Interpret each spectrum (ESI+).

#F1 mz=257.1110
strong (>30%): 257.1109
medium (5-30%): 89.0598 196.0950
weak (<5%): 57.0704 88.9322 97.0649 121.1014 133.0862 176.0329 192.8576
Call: Best ion formula, uncertain: C9H18N2NaO5+. Another ion of the same compound would help confirm this. (p = 0.58). tR 1.1 min.
Assigned peaks: 257.1109 C9H18N2NaO5+ precursor | 196.0950 C8H15NNaO3+ (CH3NO2 lost) | 133.0862 C6H13O3+ (C3H5N2NaO2 lost) | 121.1014 C9H13+ (H5N2NaO5 lost) | 97.0649 C6H9O+ (C3H9N2NaO4 lost) | 89.0598 C4H9O2+ (C5H9N2NaO3 lost) | 57.0704 C4H9+

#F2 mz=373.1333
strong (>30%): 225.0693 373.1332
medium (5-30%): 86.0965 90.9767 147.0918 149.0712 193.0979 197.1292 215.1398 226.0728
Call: Best ion formula, uncertain: C18H21N4O3S+. Another ion of the same compound would help confirm this. (p = 0.56). tR 2.6 min.
Assigned peaks: 373.1332 C18H21N4O3S+ precursor | 225.0693 C10H13N2O2S+ (C8H8N2O lost) | 197.1292 C10H17N2O2+ (C8H4N2OS lost) | 193.0979 C10H13N2O2+ (C8H8N2OS lost) | 149.0712 C8H9N2O+ | 147.0918 C9H11N2+ | 86.0965 C5H12N+

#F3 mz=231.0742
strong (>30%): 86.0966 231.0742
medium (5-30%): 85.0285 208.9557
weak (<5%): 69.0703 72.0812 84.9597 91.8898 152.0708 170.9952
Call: Best ion formula, uncertain: C10H12N2NaO3+. Another ion of the same compound would help confirm this. tR 0.7 min.

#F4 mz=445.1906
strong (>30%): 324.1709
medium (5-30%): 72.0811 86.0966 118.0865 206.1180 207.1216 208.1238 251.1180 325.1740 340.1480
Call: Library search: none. Candidate ion formulas, none certain: C22H29N4O4S+, score 0.32. Fragments with one fitting formula: 118.0865 C5H12NO2+, 86.0966 C5H12N+, 72.0811 C4H10N+. tR 2.6 min.

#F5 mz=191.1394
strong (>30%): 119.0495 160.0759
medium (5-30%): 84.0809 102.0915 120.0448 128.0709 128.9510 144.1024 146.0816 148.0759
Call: Composition C8H19N2O3+; not identified further. A better scan would help confirm this. Some main peaks are unassigned, so the spectrum may be mixed. tR 0.4 min.

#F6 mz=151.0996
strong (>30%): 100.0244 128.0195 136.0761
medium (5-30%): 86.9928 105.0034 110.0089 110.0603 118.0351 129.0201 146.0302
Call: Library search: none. No confident formula. Fragments with one fitting formula: 136.0761 C8H10NO+, 110.0603 C6H8NO+. Often a marker: 136.0761 (tyrosine immonium); isomers are possible. tR 2.6 min.

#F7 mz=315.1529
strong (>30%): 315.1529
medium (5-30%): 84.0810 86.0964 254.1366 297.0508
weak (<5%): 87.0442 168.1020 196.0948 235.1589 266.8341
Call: Best ion formula, uncertain: C12H24N2NaO6+. Another ion of the same compound would help confirm this. tR 2.2 min.

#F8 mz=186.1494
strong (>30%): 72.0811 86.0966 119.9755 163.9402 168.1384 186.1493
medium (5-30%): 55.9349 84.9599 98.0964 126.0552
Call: Best ion formula, uncertain: C10H20NO2+. tR 2.6 min.

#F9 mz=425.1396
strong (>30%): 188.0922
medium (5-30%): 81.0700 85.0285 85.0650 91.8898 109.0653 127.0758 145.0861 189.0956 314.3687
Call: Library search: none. No confident formula. Fragments with one fitting formula: 145.0861 C7H13O3+, 127.0758 C7H11O2+, 109.0653 C7H9O+, 85.0650 C5H9O+, 85.0285 C4H5O2+, 81.0700 C6H9+. tR 0.6 min.

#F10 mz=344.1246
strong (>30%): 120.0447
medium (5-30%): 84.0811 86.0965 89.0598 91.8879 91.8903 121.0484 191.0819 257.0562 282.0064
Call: Best ion formula, uncertain: C17H18N3O5+. Another ion of the same compound would help confirm this. (p = 0.66). tR 2.5 min.
Assigned peaks: 257.0562 C13H9N2O4+ (C4H9NO lost) | 191.0819 C10H11N2O2+ (C7H7NO3 lost) | 120.0447 C7H6NO+ | 86.0965 C5H12N+ | 84.0811 C5H10N+

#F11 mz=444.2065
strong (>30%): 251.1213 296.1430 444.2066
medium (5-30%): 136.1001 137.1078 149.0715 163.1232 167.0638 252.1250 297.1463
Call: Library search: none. Candidate ion formulas, none certain: C22H30N5O3S+, score 0.14. Fragments with one fitting formula: 163.1232 C10H15N2+, 137.1078 C8H13N2+. tR 2.4 min.

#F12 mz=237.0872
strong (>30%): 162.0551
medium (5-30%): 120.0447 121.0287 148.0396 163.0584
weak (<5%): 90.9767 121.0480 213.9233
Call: [M+H]+ of C11H12N2O4, probably 2-[(4-acetamidobenzoyl)amino]acetic acid, CC(=O)Nc1ccc(C(=O)NCC(=O)O)cc1. (p = 0.71). tR 1.5 min.
Chance of each structure for C11H12N2O4 [M+H]+: 71% 2-[(4-acetamidobenzoyl)amino]acetic acid, CC(=O)Nc1ccc(C(=O)NCC(=O)O)cc1 | 29% something else
Assigned peaks: 162.0551 C9H8NO2+ (C2H5NO2 lost) | 148.0396 C8H6NO2+ (C3H7NO2 lost) | 121.0287 C7H5O2+ (C4H8N2O2 lost) | 120.0447 C7H6NO+ (C4H7NO3 lost)

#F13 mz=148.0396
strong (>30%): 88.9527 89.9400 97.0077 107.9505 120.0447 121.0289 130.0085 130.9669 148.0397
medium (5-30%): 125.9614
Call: Best ion formula, uncertain: C8H6NO2+. Some main peaks are unassigned, so the spectrum may be mixed. tR 1.3 min.

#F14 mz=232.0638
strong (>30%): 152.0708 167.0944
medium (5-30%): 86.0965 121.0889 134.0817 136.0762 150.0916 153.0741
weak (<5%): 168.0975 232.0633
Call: C9H14NO4S+; most likely C9H13NO4S as [M+H]+. No structure assigned. This spectrum alone may not be enough to confirm it. (p = 0.70). tR 0.4 min.
Chance of each structure for C9H13NO4S [M+H]+: 40% 3,4-dimethoxy-2-(methylsulfonylmethyl)pyridine, COc1ccnc(CS(C)(=O)=O)c1OC | 60% something else
Assigned peaks: 232.0633 C9H14NO4S+ precursor | 167.0944 C9H13NO2+• | 152.0708 C8H10NO2+ (CH4O2S lost) | 150.0916 C9H12NO+ (H2O3S lost) | 136.0762 C8H10NO+ (CH4O3S lost) | 134.0817 C5H12NO3+ (C4H2OS lost) | 86.0965 C5H12N+ (C4H2O4S lost)

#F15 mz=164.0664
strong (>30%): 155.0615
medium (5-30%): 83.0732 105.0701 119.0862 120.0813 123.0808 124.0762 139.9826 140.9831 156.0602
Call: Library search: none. No confident formula. Fragments with one fitting formula: 119.0862 C9H11+, 105.0701 C8H9+. tR 2.3 min.

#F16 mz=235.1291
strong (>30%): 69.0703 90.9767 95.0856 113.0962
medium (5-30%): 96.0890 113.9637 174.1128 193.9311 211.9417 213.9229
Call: Best ion formula, uncertain: C9H19N2O5+. Another ion of the same compound would help confirm this. (p = 0.67). tR 1.2 min.
Assigned peaks: 174.1128 C8H16NO3+ (CH3NO2 lost) | 113.0962 C7H13O+ (C2H6N2O4 lost) | 95.0856 C7H11+ (C2H8N2O5 lost) | 69.0703 C5H9+ (C4H10N2O5 lost)

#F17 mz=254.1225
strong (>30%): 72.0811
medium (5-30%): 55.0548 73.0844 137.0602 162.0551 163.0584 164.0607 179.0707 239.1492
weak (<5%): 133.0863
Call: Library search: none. No confident formula. Fragments with one fitting formula: 137.0602 C8H9O2+, 72.0811 C4H10N+, 55.0548 C4H7+. tR 2.0 min.

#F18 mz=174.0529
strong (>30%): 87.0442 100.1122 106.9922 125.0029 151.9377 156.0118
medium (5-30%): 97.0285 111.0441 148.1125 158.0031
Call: Best ion formula, uncertain: C8H9NNaO2+. Another ion of the same compound would help confirm this. Some main peaks are unassigned, so the spectrum may be mixed. tR 0.8 min.

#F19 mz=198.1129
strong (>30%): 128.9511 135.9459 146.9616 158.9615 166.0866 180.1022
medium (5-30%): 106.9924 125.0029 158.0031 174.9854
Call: Best ion formula, uncertain: C10H16NO3+. Some main peaks are unassigned, so the spectrum may be mixed. tR 1.0 min.

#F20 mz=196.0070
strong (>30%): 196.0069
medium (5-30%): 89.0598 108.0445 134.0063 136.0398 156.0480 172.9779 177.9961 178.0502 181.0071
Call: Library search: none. No confident formula. Losses from the precursor: H2O to 177.9961. Fragments with one fitting formula: 108.0445 C6H6NO+. tR 2.3 min.

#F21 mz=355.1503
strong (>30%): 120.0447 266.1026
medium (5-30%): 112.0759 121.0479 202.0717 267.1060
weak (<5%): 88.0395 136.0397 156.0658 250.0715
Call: C16H23N2O7+; most likely C16H22N2O7 as [M+H]+. No structure assigned. Likely class: Benzene and substituted derivatives. (p = 0.81). tR 0.7 min.
Chance of each structure for C16H22N2O7 [M+H]+: 15% CC(NC(=O)c1ccc(NC2OC(C)C(O)C(O)C2O)cc1)C(=O)O (in silico) | 85% something else
Assigned peaks: 266.1026 C13H16NO5+ (C3H7NO2 lost) | 250.0715 C12H12NO5+ (C4H11NO2 lost) | 202.0717 C8H12NO5+ (C8H11NO2 lost) | 156.0658 C7H10NO3+ (C9H13NO4 lost) | 120.0447 C7H6NO+ | 112.0759 C6H10NO+ | 88.0395 C3H6NO2+

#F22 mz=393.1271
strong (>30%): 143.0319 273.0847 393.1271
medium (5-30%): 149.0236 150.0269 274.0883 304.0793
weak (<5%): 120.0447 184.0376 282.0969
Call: C16H22N2NaO8+; most likely C16H22N2O8 as [M+Na]+. No structure assigned. Another ion of the same compound would help confirm this. (p = 0.87). tR 0.4 min.
Assigned peaks: 393.1271 C16H22N2NaO8+ precursor | 304.0793 C13H15NNaO6+ (C3H7NO2 lost) | 282.0969 C13H16NO6+ (C3H6NNaO2 lost) | 273.0847 C12H14N2NaO4+ (C4H8O4 lost) | 184.0376 C9H7NNaO2+ | 149.0236 C8H5O3+ | 143.0319 C4H8NaO4+ | 120.0447 C7H6NO+

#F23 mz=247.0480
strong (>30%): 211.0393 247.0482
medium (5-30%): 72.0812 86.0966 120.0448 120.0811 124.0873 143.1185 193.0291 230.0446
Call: Best ion formula, uncertain: C10H12KN2O3+. Another ion of the same compound would help confirm this. tR 0.5 min.

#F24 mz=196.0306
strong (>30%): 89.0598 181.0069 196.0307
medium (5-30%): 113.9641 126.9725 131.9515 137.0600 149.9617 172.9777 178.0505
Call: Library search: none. No confident formula. tR 2.6 min.

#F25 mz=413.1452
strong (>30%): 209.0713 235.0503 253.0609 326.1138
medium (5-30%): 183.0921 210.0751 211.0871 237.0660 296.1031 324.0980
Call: C20H21N4O6+; most likely C20H20N4O6 as [M+H]+. No structure assigned. Likely class: Carboxylic acids and derivatives. (p = 0.76). tR 0.5 min.
Chance of each structure for C20H20N4O6 [M+H]+: 14% CC(NC(=O)c1cccc2c1Nc1cccc(C(=O)NC(C)C(=O)O)c1N2)C(=O)O (in silico) | 86% something else
Assigned peaks: 326.1138 C17H16N3O4+ (C3H5NO2 lost) | 324.0980 C17H14N3O4+ (C3H7NO2 lost) | 296.1031 C16H14N3O3+ (C4H7NO3 lost) | 253.0609 C14H9N2O3+ (C6H12N2O3 lost) | 237.0660 C14H9N2O2+ (C6H12N2O4 lost) | 211.0871 C13H11N2O+ | 209.0713 C13H9N2O+ | 183.0921 C12H11N2+

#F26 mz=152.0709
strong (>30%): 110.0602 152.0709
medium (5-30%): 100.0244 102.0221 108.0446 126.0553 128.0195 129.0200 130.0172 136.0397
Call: C8H10NO2+; most likely C8H9NO2 as [M+H]+. No structure assigned. (p = 0.72). tR 1.9 min.
Chance of each structure for C8H9NO2 [M+H]+: 14% Acetaminophen, CC(=O)Nc1ccc(O)cc1 | 4% 1-(5-amino-2-hydroxyphenyl)ethanone, CC(=O)c1cc(N)ccc1O | 82% something else
Assigned peaks: 152.0709 C8H10NO2+ precursor | 136.0397 C7H6NO2+ (CH4 lost) | 126.0553 C6H8NO2+ (C2H2 lost) | 110.0602 C6H8NO+ (C2H2O lost) | 108.0446 C6H6NO+ (C2H4O lost)

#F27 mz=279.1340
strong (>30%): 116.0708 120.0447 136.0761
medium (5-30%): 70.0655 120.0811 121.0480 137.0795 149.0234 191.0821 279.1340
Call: Likely tyrosyl-proline, NC(Cc1ccc(O)cc1)C(=O)N1CCCC1C(=O)O or a close isomer (C14H18N2O4, [M+H]+). Likely class: Carboxylic acids and derivatives. (p = 0.73). tR 0.6 min.
Chance of each structure for C14H18N2O4 [M+H]+: 73% tyrosyl-proline, NC(Cc1ccc(O)cc1)C(=O)N1CCCC1C(=O)O | 27% something else
Assigned peaks: 279.1340 C14H19N2O4+ precursor | 191.0821 C10H11N2O2+ (C4H8O2 lost) | 149.0234 C8H5O3+ (C6H14N2O lost) | 136.0761 C8H10NO+ (C6H9NO3 lost) | 120.0811 C8H10N+ (C6H9NO4 lost) | 120.0447 C7H6NO+ (C7H13NO3 lost) | 116.0708 C5H10NO2+ (C9H9NO2 lost) | 70.0655 C4H8N+

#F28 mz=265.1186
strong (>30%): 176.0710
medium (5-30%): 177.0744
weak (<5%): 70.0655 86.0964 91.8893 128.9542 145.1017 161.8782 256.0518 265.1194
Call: C13H17N2O4+; most likely C13H16N2O4 as [M+H]+. No structure assigned. (p = 0.71). tR 2.3 min.
Assigned peaks: 265.1194 C13H17N2O4+ precursor | 176.0710 C10H10NO2+ (C3H7NO2 lost)

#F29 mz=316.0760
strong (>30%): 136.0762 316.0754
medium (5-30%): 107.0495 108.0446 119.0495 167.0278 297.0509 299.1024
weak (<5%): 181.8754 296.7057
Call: C15H14N3O3S+; most likely C15H13N3O3S as [M+H]+. No structure assigned. A better scan would help confirm this. (p = 0.77). tR 2.2 min.
Assigned peaks: 316.0754 C15H14N3O3S+ precursor | 167.0278 C7H7N2OS+ (C8H7NO2 lost) | 136.0762 C8H10NO+ (C7H4N2O2S lost) | 119.0495 C8H7O+ (C7H7N3O2S lost) | 108.0446 C6H6NO+ | 107.0495 C7H7O+

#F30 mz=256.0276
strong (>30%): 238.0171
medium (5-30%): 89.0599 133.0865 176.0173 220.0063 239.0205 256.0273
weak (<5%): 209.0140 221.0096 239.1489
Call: Best ion formula, uncertain: C10H10NO5S+. (p = 0.55). tR 1.8 min.
Assigned peaks: 256.0273 C10H10NO5S+ precursor | 238.0171 C10H8NO4S+ (H2O lost) | 220.0063 C10H6NO3S+ (2 H2O lost) | 176.0173 C9H6NOS+ (CH4O4 lost)

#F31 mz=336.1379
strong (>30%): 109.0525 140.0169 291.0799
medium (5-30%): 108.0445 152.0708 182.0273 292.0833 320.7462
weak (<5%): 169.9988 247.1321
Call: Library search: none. Candidate ion formulas, none certain: C16H22N3O3S+, score 0.87. If right, neutral C16H21N3O3S, [M+H]+. Under C16H22N3O3S+: peaks explained: 291.0799 C14H15N2O3S+, 182.0273 C8H8NO2S+, 152.0708 C8H10NO2+, 140.0169 C6H6NOS+, 108.0445 C6H6NO+. Losses from the precursor: C2H7N to 291.0799. tR 1.1 min.

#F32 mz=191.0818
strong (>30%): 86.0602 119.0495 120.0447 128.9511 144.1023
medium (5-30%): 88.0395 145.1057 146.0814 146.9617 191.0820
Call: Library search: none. No confident formula. tR 0.4 min.

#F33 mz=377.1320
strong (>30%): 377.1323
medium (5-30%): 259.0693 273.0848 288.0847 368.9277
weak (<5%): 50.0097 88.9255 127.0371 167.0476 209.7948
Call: C16H22N2NaO7+; most likely C16H22N2O7 as [M+Na]+. No structure assigned. Another ion of the same compound would help confirm this. (p = 0.78). tR 0.7 min.
Assigned peaks: 377.1323 C16H22N2NaO7+ precursor | 288.0847 C13H15NNaO5+ (C3H7NO2 lost) | 273.0848 C12H14N2NaO4+ (C4H8O3 lost) | 259.0693 C11H12N2NaO4+ (C5H10O3 lost) | 167.0476 C10H8NaO+ | 127.0371 C4H8NaO3+

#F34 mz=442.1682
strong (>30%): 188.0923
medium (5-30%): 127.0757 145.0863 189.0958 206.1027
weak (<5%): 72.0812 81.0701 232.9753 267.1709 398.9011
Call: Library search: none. No confident formula. Fragments with one fitting formula: 145.0863 C7H13O3+, 127.0757 C7H11O2+. tR 0.7 min.

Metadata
Source: Homo sapiens
Instrument: Q Exactive
Preparation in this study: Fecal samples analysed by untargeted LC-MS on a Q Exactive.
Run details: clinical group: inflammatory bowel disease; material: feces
Dataset: IBD Stool Samples Metabolomics
Keywords: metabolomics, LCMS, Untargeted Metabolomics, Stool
